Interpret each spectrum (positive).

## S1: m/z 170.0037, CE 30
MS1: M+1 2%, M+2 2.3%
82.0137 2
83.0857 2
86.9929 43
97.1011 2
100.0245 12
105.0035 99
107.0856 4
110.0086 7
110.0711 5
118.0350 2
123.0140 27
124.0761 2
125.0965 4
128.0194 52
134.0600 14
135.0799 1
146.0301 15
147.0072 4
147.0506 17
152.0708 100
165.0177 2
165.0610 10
No confident formula. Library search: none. Elutes at 26 s.

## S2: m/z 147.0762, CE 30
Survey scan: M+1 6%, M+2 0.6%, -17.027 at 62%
72.2038 7
84.0445 100 C4H6NO+ (loss of CH5NO2)
130.0500 86 C5H8NO3+ (loss of NH3)
[M+H]+ of C5H10N2O3, probably Glutamine, NC(=O)CCC(N)C(=O)O. Elutes at 23 s.
Candidates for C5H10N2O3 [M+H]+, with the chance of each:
  Glutamine, NC(=O)CCC(N)C(=O)O: 89%
  none of these: 11%

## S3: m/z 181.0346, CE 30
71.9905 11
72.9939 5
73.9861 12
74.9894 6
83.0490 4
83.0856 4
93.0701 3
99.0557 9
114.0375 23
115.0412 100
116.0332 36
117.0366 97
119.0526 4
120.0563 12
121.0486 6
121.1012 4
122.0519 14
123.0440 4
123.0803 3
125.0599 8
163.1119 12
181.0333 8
No confident formula. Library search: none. Elutes at 29 s.

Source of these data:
Sample origin: Arabidopsis thaliana
Mass spectrometer: Thermo Q Exactive HF hybrid Orbitrap
Method: lipidomics, CSH C18, positive mode
Material: plant tissue
Title: Arabidopsis Nit1 knockout metabolomics
Repository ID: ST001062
